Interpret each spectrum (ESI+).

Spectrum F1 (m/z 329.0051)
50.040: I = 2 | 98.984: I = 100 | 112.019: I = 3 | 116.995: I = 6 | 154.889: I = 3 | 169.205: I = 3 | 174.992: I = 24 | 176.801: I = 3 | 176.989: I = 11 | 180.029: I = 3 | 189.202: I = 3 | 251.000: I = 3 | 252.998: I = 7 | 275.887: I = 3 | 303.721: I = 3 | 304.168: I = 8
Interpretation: Ion formula probably C9H19Cl3O4P+. Class: Organic phosphoric acids and derivatives. What was isolated is the M+2 isotope of that ion. It comes off at 464 s.

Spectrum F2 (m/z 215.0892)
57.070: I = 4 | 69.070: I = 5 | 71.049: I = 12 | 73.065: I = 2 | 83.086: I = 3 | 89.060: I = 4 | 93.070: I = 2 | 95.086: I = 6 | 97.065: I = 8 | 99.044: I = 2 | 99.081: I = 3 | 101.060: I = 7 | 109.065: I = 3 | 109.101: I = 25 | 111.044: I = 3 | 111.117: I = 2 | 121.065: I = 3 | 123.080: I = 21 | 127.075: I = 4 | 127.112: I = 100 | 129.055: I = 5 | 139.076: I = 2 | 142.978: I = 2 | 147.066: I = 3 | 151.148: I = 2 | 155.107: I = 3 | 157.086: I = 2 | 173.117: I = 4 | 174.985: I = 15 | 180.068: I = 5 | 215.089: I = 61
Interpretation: C8H16NaO5+; most likely C8H16O5 as [M+Na]+. No structure assigned. It comes off at 475 s.
Assigned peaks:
215.089 precursor
129.055 C6H9O3+ (C2H7NaO2 lost)
123.080 C8H11O+ (H5NaO4 lost)
101.060 C5H9O2+
97.065 C6H9O+
95.086 C7H11+
71.049 C4H7O+
69.070 C5H9+
57.070 C4H9+

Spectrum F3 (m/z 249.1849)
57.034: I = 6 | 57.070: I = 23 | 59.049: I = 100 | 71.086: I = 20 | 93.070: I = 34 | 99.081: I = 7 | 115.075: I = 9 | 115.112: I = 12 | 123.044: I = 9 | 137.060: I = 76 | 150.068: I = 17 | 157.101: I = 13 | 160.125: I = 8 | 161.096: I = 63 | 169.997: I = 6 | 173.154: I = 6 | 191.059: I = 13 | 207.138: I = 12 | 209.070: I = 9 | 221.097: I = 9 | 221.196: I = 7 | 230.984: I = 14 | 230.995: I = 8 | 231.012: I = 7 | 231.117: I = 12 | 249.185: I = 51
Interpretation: C16H25O2+; most likely C16H24O2 as [M+H]+. No structure assigned. It comes off at 484 s.
Assigned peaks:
249.185 precursor
207.138 C13H19O2+ (C3H6 lost)
173.154 C10H21O2+ (C6H4 lost)
161.096 C11H13O+ (C5H12O lost)
150.068 C9H10O2+•
137.060 C8H9O2+
123.044 C7H7O2+
115.112 C7H15O+
115.075 C6H11O2+
99.081 C6H11O+
93.070 C7H9+
71.086 C5H11+
59.049 C3H7O+
57.070 C4H9+
57.034 C3H5O+

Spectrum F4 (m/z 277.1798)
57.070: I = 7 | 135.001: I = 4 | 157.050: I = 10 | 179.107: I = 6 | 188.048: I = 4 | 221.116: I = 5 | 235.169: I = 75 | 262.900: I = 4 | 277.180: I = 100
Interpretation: C17H25O3+; most likely C17H24O3 as [M+H]+. No structure assigned. It comes off at 457 s.
Possible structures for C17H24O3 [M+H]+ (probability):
0.21 (2,6-ditert-butyl-4-formylphenyl) acetate, CC(=O)Oc1c(C(C)(C)C)cc(C=O)cc1C(C)(C)C
0.05 (2,4-ditert-butyl-6-formylphenyl) acetate, CC(=O)Oc1c(C=O)cc(C(C)(C)C)cc1C(C)(C)C
0.03 (3,6-ditert-butyl-2-formylphenyl) acetate, CC(=O)Oc1c(C(C)(C)C)ccc(C(C)(C)C)c1C=O
0.03 CC(=O)OC=C1C=C(C(C)(C)C)C(=O)C(C(C)(C)C)=C1
0.68 other
Assigned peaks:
277.180 precursor
235.169 C15H23O2+ (C2H2O lost)
179.107 C11H15O2+ (C6H10O lost)
57.070 C4H9+

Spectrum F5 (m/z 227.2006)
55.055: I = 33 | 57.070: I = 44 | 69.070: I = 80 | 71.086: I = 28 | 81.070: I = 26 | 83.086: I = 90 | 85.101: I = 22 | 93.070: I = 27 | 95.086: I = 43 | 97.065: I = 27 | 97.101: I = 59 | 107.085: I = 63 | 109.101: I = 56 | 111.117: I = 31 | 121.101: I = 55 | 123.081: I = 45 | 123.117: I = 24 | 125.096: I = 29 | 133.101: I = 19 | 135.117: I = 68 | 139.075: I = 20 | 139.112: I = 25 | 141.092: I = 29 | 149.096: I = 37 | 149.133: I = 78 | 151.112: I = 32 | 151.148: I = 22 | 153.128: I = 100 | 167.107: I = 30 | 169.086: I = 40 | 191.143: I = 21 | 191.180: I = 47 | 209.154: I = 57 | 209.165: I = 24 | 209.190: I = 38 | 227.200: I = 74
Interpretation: C14H27O2+; most likely C14H26O2 as [M+H]+. No structure assigned. It comes off at 438 s.
Assigned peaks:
227.200 precursor
209.190 C14H25O+ (H2O lost)
191.180 C14H23+ (2 H2O lost)
153.128 C10H17O+ (C4H10O lost)
151.148 C11H19+ (C3H8O2 lost)
149.133 C11H17+ (C3H10O2 lost)
141.092 C8H13O2+ (C6H14 lost)
139.112 C9H15O+ (C5H12O lost)
125.096 C8H13O+
123.117 C9H15+
123.081 C8H11O+
121.101 C9H13+
111.117 C8H15+
109.101 C8H13+
107.085 C8H11+
97.101 C7H13+
97.065 C6H9O+
95.086 C7H11+
93.070 C7H9+
85.101 C6H13+
83.086 C6H11+
81.070 C6H9+
71.086 C5H11+
69.070 C5H9+
57.070 C4H9+
55.055 C4H7+

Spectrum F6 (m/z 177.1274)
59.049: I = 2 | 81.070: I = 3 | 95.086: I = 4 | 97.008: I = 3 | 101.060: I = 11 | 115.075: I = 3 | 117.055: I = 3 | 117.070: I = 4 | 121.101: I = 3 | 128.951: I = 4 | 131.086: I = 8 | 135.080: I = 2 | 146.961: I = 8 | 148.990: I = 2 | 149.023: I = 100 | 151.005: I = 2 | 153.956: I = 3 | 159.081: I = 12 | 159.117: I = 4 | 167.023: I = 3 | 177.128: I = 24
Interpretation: Ion formula probably C12H17O+. This spectrum alone may not be enough to confirm it. Some main peaks are unassigned, so the spectrum may be mixed. It comes off at 497 s.

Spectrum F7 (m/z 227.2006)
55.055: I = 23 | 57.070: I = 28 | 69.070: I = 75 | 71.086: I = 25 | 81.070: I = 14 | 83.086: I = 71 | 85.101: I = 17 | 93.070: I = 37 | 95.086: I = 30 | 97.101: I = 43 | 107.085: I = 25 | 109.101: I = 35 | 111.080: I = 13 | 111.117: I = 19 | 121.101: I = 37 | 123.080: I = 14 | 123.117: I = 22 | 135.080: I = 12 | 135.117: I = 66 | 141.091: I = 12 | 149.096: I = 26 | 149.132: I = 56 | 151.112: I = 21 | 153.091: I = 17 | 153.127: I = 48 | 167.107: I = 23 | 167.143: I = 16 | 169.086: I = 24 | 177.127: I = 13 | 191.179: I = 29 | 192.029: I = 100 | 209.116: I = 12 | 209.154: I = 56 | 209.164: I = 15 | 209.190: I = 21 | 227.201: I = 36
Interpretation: C14H27O2+; most likely C14H26O2 as [M+H]+. No structure assigned. It comes off at 470 s.
Assigned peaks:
227.201 precursor
209.190 C14H25O+ (H2O lost)
191.179 C14H23+ (2 H2O lost)
167.143 C11H19O+ (C3H8O lost)
153.127 C10H17O+ (C4H10O lost)
149.132 C11H17+ (C3H10O2 lost)
141.091 C8H13O2+ (C6H14 lost)
123.117 C9H15+
123.080 C8H11O+
121.101 C9H13+
111.117 C8H15+
111.080 C7H11O+
109.101 C8H13+
107.085 C8H11+
97.101 C7H13+
95.086 C7H11+
93.070 C7H9+
85.101 C6H13+
83.086 C6H11+
81.070 C6H9+
71.086 C5H11+
69.070 C5H9+
57.070 C4H9+
55.055 C4H7+

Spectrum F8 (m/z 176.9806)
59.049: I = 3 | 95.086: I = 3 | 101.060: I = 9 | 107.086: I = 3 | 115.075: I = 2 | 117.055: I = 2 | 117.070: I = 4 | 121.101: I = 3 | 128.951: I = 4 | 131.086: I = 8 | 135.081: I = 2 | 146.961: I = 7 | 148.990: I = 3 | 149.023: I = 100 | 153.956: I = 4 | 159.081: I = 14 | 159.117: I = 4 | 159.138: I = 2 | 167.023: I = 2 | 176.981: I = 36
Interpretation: Not annotated. It comes off at 496 s.

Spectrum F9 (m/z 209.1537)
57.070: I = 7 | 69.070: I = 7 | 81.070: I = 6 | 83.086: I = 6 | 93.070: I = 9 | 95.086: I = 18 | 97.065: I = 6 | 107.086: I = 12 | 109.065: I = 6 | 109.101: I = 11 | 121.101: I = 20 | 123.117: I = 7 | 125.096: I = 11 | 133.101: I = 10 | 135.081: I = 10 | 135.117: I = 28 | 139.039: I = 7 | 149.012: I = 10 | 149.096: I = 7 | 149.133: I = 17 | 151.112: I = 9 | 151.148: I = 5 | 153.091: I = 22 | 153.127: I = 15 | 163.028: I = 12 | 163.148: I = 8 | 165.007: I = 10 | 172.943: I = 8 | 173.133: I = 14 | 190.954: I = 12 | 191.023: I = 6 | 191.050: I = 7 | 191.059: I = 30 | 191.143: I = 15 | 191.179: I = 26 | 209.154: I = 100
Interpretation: Composition C13H21O2+; not identified further. It comes off at 437 s.
Assigned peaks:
209.154 precursor
191.143 C13H19O+ (H2O lost)
173.133 C13H17+ (2 H2O lost)
163.148 C12H19+ (CH2O2 lost)
153.127 C10H17O+ (C3H4O lost)
153.091 C9H13O2+ (C4H8 lost)
151.148 C11H19+ (C2H2O2 lost)
151.112 C10H15O+ (C3H6O lost)
149.133 C11H17+ (C2H4O2 lost)
149.096 C10H13O+ (C3H8O lost)
135.117 C10H15+ (C3H6O2 lost)
135.081 C9H11O+ (C4H10O lost)
133.101 C10H13+ (C3H8O2 lost)
125.096 C8H13O+ (C5H8O lost)
123.117 C9H15+ (C4H6O2 lost)
121.101 C9H13+ (C4H8O2 lost)
109.101 C8H13+
109.065 C7H9O+
107.086 C8H11+
97.065 C6H9O+
95.086 C7H11+
93.070 C7H9+
83.086 C6H11+
81.070 C6H9+
69.070 C5H9+
57.070 C4H9+

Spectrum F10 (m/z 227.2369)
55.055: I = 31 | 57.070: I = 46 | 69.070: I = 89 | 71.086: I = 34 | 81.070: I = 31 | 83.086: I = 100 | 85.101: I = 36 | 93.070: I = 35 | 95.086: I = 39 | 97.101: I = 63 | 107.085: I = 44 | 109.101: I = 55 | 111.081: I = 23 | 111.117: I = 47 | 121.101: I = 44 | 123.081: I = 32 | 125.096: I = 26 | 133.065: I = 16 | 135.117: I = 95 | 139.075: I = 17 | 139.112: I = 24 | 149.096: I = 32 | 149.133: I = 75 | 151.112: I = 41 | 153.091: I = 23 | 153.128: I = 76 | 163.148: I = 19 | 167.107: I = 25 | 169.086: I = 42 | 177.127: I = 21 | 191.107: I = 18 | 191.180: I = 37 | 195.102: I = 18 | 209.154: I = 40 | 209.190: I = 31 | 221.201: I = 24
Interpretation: C15H31O+; most likely C15H30O as [M+H]+. No structure assigned. It comes off at 436 s.

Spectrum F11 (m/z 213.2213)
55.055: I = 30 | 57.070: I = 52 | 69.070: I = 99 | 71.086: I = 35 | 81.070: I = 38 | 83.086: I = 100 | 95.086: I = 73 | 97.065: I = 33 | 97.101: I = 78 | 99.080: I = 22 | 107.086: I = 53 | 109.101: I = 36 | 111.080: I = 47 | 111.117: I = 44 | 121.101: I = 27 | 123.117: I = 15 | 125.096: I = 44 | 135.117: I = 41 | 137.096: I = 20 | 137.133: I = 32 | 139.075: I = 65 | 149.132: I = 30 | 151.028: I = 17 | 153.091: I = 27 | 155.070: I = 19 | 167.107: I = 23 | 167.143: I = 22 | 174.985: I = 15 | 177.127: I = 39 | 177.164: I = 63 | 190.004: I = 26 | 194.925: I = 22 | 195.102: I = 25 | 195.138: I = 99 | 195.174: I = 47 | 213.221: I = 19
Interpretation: C14H29O+; most likely C14H28O as [M+H]+. No structure assigned. It comes off at 456 s.

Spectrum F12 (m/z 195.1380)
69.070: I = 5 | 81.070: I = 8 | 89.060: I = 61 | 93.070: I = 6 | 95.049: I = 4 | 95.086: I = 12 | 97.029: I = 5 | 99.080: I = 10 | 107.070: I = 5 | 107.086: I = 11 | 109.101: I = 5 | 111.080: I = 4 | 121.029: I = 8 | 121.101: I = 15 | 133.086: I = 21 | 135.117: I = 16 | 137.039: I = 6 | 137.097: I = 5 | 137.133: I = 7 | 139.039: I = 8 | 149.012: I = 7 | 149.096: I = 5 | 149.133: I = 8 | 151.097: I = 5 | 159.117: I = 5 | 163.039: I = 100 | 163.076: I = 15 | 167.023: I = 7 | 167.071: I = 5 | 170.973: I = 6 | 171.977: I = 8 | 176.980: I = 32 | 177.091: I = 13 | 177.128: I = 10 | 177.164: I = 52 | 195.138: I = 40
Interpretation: C12H19O2+; most likely C12H18O2 as [M+H]+. No structure assigned. It comes off at 459 s.

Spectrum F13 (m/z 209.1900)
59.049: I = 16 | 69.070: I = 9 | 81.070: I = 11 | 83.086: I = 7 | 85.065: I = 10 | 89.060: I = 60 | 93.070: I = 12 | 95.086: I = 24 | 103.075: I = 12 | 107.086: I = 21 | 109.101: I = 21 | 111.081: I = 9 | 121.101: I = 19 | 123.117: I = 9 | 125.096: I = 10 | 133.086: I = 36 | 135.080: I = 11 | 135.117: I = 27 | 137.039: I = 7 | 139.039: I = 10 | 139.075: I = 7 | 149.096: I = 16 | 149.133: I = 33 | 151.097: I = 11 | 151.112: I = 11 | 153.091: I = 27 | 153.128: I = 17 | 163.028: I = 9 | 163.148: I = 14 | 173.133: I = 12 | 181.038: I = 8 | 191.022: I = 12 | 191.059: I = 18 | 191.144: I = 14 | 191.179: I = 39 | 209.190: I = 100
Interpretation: Composition C14H25O+; not identified further. It comes off at 459 s.
Assigned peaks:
209.190 precursor
191.179 C14H23+ (H2O lost)
163.148 C12H19+ (C2H6O lost)
153.128 C10H17O+ (C4H8 lost)
151.112 C10H15O+ (C4H10 lost)
149.133 C11H17+ (C3H8O lost)
135.117 C10H15+ (C4H10O lost)
125.096 C8H13O+ (C6H12 lost)
123.117 C9H15+ (C5H10O lost)
121.101 C9H13+ (C5H12O lost)
111.081 C7H11O+ (C7H14 lost)
109.101 C8H13+
107.086 C8H11+
95.086 C7H11+
93.070 C7H9+
85.065 C5H9O+
83.086 C6H11+
81.070 C6H9+
69.070 C5H9+
59.049 C3H7O+

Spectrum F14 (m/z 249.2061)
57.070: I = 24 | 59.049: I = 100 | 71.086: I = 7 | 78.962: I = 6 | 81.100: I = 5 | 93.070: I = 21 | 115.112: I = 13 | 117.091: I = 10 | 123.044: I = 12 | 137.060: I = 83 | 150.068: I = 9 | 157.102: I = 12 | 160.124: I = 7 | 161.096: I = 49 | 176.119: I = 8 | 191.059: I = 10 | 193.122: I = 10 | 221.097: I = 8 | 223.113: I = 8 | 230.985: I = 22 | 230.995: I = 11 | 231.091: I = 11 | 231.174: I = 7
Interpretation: C13H29O4+; most likely C13H28O4 as [M+H]+. No structure assigned. It comes off at 445 s.

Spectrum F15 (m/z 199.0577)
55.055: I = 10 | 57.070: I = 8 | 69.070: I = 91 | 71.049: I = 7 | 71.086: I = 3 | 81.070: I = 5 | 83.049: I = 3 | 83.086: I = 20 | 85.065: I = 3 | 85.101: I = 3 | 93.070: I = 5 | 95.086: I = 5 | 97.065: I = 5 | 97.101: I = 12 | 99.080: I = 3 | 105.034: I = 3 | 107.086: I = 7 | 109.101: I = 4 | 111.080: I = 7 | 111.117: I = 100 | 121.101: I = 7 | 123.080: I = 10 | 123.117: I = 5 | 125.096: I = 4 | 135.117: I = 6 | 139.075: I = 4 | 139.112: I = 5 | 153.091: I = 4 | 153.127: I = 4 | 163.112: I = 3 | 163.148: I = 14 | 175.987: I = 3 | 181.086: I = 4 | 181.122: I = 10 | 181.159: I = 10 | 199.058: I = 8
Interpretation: Ion formula probably C7H12NaO5+. Some main peaks are unassigned, so the spectrum may be mixed. It comes off at 468 s.

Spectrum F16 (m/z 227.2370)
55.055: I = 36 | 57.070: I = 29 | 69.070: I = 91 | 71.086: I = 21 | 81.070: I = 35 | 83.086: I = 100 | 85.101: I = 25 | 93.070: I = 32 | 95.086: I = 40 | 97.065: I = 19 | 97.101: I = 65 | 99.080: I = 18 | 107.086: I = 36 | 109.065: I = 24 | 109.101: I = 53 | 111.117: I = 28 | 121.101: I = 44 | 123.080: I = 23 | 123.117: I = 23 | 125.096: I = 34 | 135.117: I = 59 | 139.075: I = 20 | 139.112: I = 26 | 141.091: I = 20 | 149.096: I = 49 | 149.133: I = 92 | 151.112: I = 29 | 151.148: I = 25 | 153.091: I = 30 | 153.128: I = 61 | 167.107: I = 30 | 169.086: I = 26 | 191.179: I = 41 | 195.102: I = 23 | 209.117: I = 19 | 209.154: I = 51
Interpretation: Ion formula probably C15H31O+. It comes off at 496 s.

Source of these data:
Acquired on: Q Exactive HF
Sample metadata: method: positive mode LC-MS/MS, Q Exactive HF; run type: blank
Dataset: DOM Interlab-LCMS 2021 - Lab24
